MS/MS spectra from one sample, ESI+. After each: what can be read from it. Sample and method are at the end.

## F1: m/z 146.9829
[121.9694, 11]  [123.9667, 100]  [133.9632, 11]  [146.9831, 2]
Reads as inorganic or metal-containing ion. Retention 443 s.

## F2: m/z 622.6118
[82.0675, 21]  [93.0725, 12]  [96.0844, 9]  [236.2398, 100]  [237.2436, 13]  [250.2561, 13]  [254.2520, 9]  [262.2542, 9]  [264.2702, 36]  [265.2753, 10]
Tentatively the lipid Cer 40:1;O2 (C40H79NO3, [M+H]+). Retention 457 s.
Peaks:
  236.2398: C16H30N+
  262.2542: C18H32N+
  264.2702: C18H34N+

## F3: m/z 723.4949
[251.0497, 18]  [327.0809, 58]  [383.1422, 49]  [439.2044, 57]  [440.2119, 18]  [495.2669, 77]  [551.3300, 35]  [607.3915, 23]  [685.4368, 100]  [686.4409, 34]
Ion formula probably C37H73NO10P+. What was isolated is the M+1 isotope of that ion. Retention 479 s.

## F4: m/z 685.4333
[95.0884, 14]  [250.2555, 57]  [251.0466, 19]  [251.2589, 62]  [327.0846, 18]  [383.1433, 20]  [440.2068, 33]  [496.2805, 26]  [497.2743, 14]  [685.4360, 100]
Unknown. Retention 495 s.

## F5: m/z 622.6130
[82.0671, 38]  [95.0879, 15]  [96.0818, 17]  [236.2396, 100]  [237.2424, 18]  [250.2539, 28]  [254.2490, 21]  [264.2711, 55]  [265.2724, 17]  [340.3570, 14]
Tentatively the lipid Cer 40:1;O2 (C40H79NO3, [M+H]+). Retention 501 s.
Peaks:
  96.0818: C6H10N+
  236.2396: C16H30N+
  250.2539: C17H32N+
  254.2490: C16H32NO+
  264.2711: C18H34N+
  340.3570: C22H46NO+

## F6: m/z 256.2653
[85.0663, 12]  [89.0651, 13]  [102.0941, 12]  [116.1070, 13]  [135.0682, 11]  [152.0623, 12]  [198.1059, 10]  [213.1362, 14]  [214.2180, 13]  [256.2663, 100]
Ion formula probably C16H34NO+. Possibly formed in the source. Retention 503 s.

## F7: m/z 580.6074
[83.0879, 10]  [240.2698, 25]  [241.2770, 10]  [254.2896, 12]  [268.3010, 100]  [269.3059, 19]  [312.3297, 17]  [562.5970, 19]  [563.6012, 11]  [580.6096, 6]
Likely formula C38H77NO2 ([M+H]+, ion C38H78NO2+). Retention 505 s.
Chance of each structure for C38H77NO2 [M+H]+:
  N-(1-hydroxyoctadecan-2-yl)icosanamide, CCCCCCCCCCCCCCCCCCCC(=O)NC(CO)CCCCCCCCCCCCCCCC: 0.08
  N-[(2S,3R)-3-hydroxyoctadecan-2-yl]icosanamide, CCCCCCCCCCCCCCCCCCCC(=O)NC(C)C(O)CCCCCCCCCCCCCCC: 0.03
  other: 0.89
Peaks:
  240.2698: C16H34N+
  268.3010: C18H38N+
  312.3297: C20H42NO+
  562.5970: C38H76NO+ loss of H2O
  580.6096: C38H78NO2+ precursor

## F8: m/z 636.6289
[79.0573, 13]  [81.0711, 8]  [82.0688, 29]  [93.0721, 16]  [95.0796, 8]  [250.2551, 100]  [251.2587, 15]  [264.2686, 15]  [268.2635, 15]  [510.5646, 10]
Likely formula C41H81NO3 ([M+H]+, ion C41H82NO3+). Retention 542 s.
Peaks:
  81.0711: C6H9+
  250.2551: C17H32N+
  264.2686: C18H34N+
  268.2635: C17H34NO+
  510.5646: C34H72NO+

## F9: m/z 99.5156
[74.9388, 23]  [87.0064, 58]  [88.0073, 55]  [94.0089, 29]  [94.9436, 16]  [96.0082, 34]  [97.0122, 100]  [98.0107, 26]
No confident match or formula. Retention 562 s.

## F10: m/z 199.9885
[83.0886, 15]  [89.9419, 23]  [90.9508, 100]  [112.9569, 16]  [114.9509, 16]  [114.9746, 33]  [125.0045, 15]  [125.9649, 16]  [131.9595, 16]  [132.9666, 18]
Reads as inorganic or metal-containing ion. This scan alone may not settle the call. Retention 572 s.

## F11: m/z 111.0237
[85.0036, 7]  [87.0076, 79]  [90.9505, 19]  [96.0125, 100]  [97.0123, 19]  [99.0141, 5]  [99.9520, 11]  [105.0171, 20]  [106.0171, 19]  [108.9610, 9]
No annotation. Retention 576 s.

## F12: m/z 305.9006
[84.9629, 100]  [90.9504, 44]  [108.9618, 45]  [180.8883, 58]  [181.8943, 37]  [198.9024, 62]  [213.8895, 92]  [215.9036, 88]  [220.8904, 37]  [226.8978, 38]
Unknown. Retention 579 s.

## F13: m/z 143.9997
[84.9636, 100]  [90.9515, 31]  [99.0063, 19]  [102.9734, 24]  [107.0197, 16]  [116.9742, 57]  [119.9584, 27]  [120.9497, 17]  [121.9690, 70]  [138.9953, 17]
Reads as inorganic or metal-containing ion. This scan alone may not settle the call. Retention 589 s.

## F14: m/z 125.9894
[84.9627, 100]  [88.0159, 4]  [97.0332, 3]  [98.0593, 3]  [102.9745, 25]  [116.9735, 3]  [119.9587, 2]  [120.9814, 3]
Reads as inorganic or metal-containing ion. Retention 590 s.

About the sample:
Source: Mus musculus
Mass spectrometer: maXis
Material: ear tissue
Dataset: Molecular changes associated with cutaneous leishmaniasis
